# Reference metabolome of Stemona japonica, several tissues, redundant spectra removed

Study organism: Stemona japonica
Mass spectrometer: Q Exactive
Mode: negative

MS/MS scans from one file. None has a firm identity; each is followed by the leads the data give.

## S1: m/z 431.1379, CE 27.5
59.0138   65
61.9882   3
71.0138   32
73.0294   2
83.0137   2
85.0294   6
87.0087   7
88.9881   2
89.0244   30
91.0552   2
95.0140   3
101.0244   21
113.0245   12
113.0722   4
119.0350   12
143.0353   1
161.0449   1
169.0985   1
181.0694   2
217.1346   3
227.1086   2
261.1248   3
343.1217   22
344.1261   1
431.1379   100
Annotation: Low-mass fragments fit 89.0244 C3H5O3-, 71.0138 C3H3O2-, 59.0138 C2H3O2-. Tentative formulas, best first: C22H24ClN2O5- (score 0.43, explains 97%).

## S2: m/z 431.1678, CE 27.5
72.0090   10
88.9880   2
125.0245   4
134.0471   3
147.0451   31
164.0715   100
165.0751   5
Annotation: Low-mass fragments fit 72.0090 C2H2NO2-.

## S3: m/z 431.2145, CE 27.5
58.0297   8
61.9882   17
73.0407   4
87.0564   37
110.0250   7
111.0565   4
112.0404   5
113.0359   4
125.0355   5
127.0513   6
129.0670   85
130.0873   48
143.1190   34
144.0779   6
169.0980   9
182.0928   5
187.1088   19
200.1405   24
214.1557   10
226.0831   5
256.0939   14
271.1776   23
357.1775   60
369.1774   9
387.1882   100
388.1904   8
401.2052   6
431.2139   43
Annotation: Tentative composition C18H31N4O8-. Confidence 0.63.

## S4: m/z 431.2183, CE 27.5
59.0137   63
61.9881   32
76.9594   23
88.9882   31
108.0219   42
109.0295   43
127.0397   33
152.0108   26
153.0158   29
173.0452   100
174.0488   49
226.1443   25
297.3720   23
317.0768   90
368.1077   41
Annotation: Low-mass fragments fit 109.0295 C6H5O2-, 59.0137 C2H3O2-.

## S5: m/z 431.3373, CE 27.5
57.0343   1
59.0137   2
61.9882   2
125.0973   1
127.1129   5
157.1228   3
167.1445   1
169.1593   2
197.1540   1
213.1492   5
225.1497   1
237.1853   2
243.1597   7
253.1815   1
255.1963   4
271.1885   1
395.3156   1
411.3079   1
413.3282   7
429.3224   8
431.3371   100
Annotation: Losses from the precursor: 2 H2O to 395.3156. The ion is C24H47O6-. Class: Fatty Acyls. Confidence 0.99.

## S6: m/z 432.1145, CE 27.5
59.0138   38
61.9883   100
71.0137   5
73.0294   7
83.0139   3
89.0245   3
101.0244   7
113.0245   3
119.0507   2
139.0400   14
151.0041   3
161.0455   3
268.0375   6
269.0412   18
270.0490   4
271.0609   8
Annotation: Low-mass fragments fit 139.0400 C7H7O3-, 73.0294 C3H5O2-, 59.0138 C2H3O2-.

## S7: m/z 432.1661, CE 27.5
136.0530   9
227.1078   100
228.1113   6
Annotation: Tentative composition C22H26NO8-. Confidence 0.52.

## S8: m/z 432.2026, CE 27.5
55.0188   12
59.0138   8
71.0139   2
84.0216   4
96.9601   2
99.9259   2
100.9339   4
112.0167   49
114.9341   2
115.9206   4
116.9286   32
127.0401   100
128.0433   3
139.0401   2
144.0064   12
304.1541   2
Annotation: Tentative composition C23H30NO7-. Confidence 0.84.
